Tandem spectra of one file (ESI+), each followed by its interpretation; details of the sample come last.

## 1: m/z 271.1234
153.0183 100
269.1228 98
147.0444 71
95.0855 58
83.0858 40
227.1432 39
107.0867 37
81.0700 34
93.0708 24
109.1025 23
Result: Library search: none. Formula: undetermined. Fragments with one fitting formula: 107.0867 C8H11+, 93.0708 C7H9+, 81.0700 C6H9+. tR 3.7 min.

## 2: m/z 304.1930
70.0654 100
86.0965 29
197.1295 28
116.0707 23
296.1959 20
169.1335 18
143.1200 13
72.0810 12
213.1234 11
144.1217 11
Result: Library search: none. Formula: undetermined. Fragments with one fitting formula: 116.0707 C5H10NO2+, 86.0965 C5H12N+, 72.0810 C4H10N+, 70.0654 C4H8N+. Commonly read as 86.0965 (leucine or isoleucine immonium), 70.0654 (proline immonium), though other structures fit. tR 2.3 min.

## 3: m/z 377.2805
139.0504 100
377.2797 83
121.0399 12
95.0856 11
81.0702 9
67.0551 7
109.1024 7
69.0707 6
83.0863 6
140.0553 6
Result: Ion C22H37N2O3+, likely [M+H]+ of C22H36N2O3; structure open. Confidence 0.80. tR 5.3 min.
Possible structures for C22H36N2O3 [M+H]+ (probability): tert-butyl 2-(dodecanoylamino)pyridine-3-carboxylate, CCCCCCCCCCCC(=O)Nc1ncccc1C(=O)OC(C)(C)C, p=20%; N-(4-nitrophenyl)hexadecanamide, CCCCCCCCCCCCCCCC(=O)Nc1ccc([N+](=O)[O-])cc1, p=9%; ethyl 6-(tetradecanoylamino)pyridine-3-carboxylate, CCCCCCCCCCCCCC(=O)Nc1ccc(C(=O)OCC)cn1, p=3%; something else, p=68%
Peak formulas, by exact mass: 67.0551: C5H7+; 69.0707: C5H9+; 81.0702: C6H9+; 83.0863: C6H11+; 95.0856: C7H11+; 109.1024: C8H13+; 121.0399: C6H5N2O+; 139.0504: C6H7N2O2+; 377.2797: C22H37N2O3+ (precursor)

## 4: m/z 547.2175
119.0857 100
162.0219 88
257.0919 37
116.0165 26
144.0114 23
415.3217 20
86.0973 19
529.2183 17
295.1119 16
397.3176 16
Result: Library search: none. Formula: undetermined. Fragments with one fitting formula: 119.0857 C9H11+, 86.0973 C5H12N+. Commonly read as 86.0973 (leucine or isoleucine immonium), though other structures fit. tR 4.9 min.

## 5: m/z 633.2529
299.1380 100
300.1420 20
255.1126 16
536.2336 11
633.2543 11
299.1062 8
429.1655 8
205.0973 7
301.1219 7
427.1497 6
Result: Tentative composition C33H37N4O9+. Confidence 0.54. tR 4.4 min.
Peak formulas, by exact mass: 205.0973: C11H13N2O2+; 255.1126: C15H15N2O2+; 299.1062: C21H15O2+; 299.1380: C17H19N2O3+; 301.1219: C21H17O2+; 427.1497: C22H23N2O7+; 429.1655: C22H25N2O7+; 633.2543: C33H37N4O9+ (precursor)

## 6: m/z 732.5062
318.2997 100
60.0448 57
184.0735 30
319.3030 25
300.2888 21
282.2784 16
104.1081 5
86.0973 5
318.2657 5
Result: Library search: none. Formula: undetermined. Fragments with one fitting formula: 104.1081 C5H14NO+, 86.0973 C5H12N+, 60.0448 C2H6NO+. tR 4.9 min.

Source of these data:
Sample origin: Mus musculus
MS platform: Q-Exactive
Preparation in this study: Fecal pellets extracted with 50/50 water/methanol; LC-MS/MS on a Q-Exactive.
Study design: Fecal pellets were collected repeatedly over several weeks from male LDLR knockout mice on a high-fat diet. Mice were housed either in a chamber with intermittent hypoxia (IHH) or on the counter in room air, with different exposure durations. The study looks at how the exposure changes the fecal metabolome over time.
This injection: setting: In chamber; dose: 4 weeks; treatment: intermittent hypoxia (IHH); material: feces; latitude and longitude as deposited: 32.84 N, 117.26 W; genotype: LDLR knockout; medium: high-fat diet; cage: 10; extract: 50/50 water/methanol; time: collection 3
Data set: Mouse Fecal Metabolites
